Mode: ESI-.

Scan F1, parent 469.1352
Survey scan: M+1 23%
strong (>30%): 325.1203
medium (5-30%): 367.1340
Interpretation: Ion formula probably C21H25O12-. This scan alone may not settle the call. Some main peaks are unassigned, so the spectrum may be mixed. tR 46.7 min. Collision energy 35.

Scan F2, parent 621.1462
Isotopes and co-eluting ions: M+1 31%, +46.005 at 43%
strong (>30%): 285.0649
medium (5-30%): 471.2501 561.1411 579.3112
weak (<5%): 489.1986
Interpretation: Ion formula probably C28H29O16-. This scan alone may not settle the call. Some main peaks are unassigned, so the spectrum may be mixed. tR 46.8 min. Collision energy 35.

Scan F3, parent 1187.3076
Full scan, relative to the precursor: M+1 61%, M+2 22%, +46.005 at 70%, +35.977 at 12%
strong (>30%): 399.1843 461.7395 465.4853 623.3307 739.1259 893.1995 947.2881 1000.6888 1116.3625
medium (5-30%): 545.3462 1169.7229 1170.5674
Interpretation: Ion formula probably C54H59O30-. This scan alone may not settle the call. Some main peaks are unassigned, so the spectrum may be mixed. tR 46.9 min. Collision energy 35.

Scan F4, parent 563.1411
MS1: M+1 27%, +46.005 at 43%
strong (>30%): 269.0875 [C9H17O9-]
medium (5-30%): 431.1091
weak (<5%): 311.0524 443.2101
Interpretation: Ion formula probably C26H27O14-. Confidence 0.64. tR 46.8 min. Collision energy 35.
Ranked candidates for C25H26O12 [M+HCOO]-: 6'-Malonyl-3-Glu Medicarpin (NMR), COc1ccc2c(c1)OC1c3ccc(OC4OC(COC(=O)CC(=O)O)C(O)C(O)C4O)cc3OCC21, p=29%; other, p=71%

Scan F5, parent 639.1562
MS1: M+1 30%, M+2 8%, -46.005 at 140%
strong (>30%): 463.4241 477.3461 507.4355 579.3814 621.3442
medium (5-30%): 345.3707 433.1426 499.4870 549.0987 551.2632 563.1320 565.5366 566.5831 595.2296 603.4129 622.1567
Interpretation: Ion formula probably C28H31O17-. Some main peaks are unassigned, so the spectrum may be mixed. tR 46.7 min. Collision energy 35.

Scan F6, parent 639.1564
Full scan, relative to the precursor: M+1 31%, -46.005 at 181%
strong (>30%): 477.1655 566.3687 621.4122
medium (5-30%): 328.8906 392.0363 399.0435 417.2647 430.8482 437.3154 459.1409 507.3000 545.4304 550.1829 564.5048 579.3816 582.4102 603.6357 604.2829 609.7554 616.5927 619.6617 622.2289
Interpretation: Ion formula probably C28H31O17-. Some main peaks are unassigned, so the spectrum may be mixed. tR 46.7 min. Collision energy 35.

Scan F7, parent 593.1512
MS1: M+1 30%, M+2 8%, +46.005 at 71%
strong (>30%): 285.1354 [C14H21O6-] 299.0922 [C17H15O5-] 300.0893
medium (5-30%): 284.0900 [C13H16O7-•] 286.1593 461.1767 462.1970 474.2098
weak (<5%): 341.0699 342.2002 444.1577 448.2118
Interpretation: Ion formula probably C27H29O15-. This scan alone may not settle the call. Confidence 0.89. tR 46.7 min. Collision energy 35.

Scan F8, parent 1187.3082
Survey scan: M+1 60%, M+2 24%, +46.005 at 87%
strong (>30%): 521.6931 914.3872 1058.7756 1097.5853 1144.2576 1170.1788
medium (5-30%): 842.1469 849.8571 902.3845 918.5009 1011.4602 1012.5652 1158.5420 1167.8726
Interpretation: Ion formula probably C54H59O30-. This scan alone may not settle the call. Some main peaks are unassigned, so the spectrum may be mixed. tR 47.0 min. Collision energy 35.

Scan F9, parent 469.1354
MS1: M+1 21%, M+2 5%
strong (>30%): 325.0730 [C18H13O6-]
medium (5-30%): 367.1312
weak (<5%): 163.0634
Interpretation: Ion formula probably C21H25O12-. This scan alone may not settle the call. Confidence 0.79. tR 46.8 min. Collision energy 35.

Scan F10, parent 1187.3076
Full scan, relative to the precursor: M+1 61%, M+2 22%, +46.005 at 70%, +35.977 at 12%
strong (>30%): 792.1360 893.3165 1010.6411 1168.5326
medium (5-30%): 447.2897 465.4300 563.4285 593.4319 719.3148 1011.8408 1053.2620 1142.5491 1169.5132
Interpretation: Ion formula probably C54H59O30-. This scan alone may not settle the call. Some main peaks are unassigned, so the spectrum may be mixed. tR 46.9 min. Collision energy 35.

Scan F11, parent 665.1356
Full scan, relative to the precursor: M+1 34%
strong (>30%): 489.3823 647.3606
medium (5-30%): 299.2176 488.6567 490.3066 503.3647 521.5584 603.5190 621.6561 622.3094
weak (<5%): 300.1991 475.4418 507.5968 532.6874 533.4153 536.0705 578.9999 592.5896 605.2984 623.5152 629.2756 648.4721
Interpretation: Ion formula probably C29H29O18-. This scan alone may not settle the call. Some main peaks are unassigned, so the spectrum may be mixed. tR 46.9 min. Collision energy 35.

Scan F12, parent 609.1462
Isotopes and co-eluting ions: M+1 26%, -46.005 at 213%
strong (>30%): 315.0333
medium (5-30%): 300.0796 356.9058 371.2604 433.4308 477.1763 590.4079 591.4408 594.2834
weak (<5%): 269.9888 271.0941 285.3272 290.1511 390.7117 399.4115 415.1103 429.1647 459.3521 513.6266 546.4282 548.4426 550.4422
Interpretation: The ion is C27H29O16-. This scan alone may not settle the call. tR 46.8 min. Collision energy 35.

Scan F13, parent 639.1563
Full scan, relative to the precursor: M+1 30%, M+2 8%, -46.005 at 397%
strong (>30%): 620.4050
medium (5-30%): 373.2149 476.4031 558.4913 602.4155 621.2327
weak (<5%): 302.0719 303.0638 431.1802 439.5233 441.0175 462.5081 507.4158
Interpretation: Ion formula probably C28H31O17-. Some main peaks are unassigned, so the spectrum may be mixed. tR 47.0 min. Collision energy 35.

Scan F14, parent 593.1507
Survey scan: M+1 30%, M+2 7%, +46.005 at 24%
strong (>30%): 299.0615 [C9H15O11-]
medium (5-30%): 284.0934
weak (<5%): 341.0424
Interpretation: Likely formula C27H30O15 ([M-H]-, ion C27H29O15-). Confidence 0.88. tR 47.0 min. Collision energy 35.
Ranked candidates for C27H30O15 [M-H]-: COc1cc(-c2cc(=O)c3c(O)cc(OC4OC(CO)C(O)C(O)C4OC4OC(CO)C(O)C4O)cc3o2)ccc1O, p=18%; 3'-Methoxyapiin, COc1cc(-c2cc(=O)c3c(O)cc(OC4OC(CO)C(O)C(O)C4OC4OCC(O)(CO)C4O)cc3o2)ccc1O, p=9%; COc1ccc(-c2cc(=O)c3c(O)cc(OC4OC(COC5OCC(O)C(O)C5O)C(O)C(O)C4O)cc3o2)cc1O, p=5%; COc1c(OC2OC(COC3OCC(O)(CO)C3O)C(O)C(O)C2O)cc2occ(-c3ccc(O)cc3)c(=O)c2c1O, p=5%; COc1cc(-c2coc3c(OC4OC(COC5OCC(O)(CO)C5O)C(O)C(O)C4O)c(O)ccc3c2=O)ccc1O, p=4%; other, p=59%

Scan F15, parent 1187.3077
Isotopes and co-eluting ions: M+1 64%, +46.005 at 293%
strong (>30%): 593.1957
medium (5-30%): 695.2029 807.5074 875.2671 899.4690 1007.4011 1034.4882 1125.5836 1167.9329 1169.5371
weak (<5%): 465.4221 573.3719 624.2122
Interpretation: Ion formula probably C54H59O30-. Some main peaks are unassigned, so the spectrum may be mixed. tR 46.7 min. Collision energy 35.

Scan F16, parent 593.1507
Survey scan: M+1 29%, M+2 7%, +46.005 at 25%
strong (>30%): 299.1533 300.1516 [C22H20O-•] 301.0559 [C12H13O9-]
medium (5-30%): 284.0401 285.0562 286.2025 343.1384 [C16H23O8-]
weak (<5%): 341.0495 342.2134
Interpretation: Ion formula probably C27H29O15-. This scan alone may not settle the call. Confidence 0.89. tR 47.0 min. Collision energy 35.

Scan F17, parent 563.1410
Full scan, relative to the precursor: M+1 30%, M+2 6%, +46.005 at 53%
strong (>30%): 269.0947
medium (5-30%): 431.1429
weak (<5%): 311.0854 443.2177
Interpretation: Ion formula probably C26H27O14-. This scan alone may not settle the call. tR 46.9 min. Collision energy 35.

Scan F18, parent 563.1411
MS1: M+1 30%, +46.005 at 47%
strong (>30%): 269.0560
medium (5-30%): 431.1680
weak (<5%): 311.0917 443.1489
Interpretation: The ion is C26H27O14-. This scan alone may not settle the call. Some main peaks are unassigned, so the spectrum may be mixed. tR 46.8 min. Collision energy 35.

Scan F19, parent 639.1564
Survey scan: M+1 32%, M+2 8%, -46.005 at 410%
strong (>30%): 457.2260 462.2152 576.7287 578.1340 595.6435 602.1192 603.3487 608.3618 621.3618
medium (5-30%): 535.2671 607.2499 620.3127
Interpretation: Ion formula probably C28H31O17-. This scan alone may not settle the call. Some main peaks are unassigned, so the spectrum may be mixed. tR 47.1 min. Collision energy 35.

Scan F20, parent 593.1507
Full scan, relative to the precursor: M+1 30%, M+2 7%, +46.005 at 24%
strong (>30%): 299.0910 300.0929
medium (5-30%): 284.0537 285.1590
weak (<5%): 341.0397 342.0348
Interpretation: The ion is C27H29O15-. This scan alone may not settle the call. tR 47.0 min. Collision energy 35.

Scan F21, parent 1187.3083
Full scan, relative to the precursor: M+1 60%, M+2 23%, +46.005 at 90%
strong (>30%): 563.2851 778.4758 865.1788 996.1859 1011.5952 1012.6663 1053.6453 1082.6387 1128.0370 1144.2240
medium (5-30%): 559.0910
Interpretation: Ion formula probably C54H59O30-. This scan alone may not settle the call. Some main peaks are unassigned, so the spectrum may be mixed. tR 47.1 min. Collision energy 35.

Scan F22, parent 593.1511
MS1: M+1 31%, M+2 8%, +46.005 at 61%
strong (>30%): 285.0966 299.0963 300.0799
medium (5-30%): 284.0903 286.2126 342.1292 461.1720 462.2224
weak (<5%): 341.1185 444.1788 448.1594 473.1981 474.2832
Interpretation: Ion formula probably C27H29O15-. tR 46.6 min. Collision energy 35.

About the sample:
Listed for the study as a whole: Petroselinum crispum, blank sample
Mass spectrometer: LTQ-FT (Thermo Fisher Scientific)
Sample metadata: treatment: greenhouse grown, 15N labeled; tissue: shoot; cultivar: Paramount; organism: Petroselinum crispum
Study: LC-MS analysis of parsley
Accession: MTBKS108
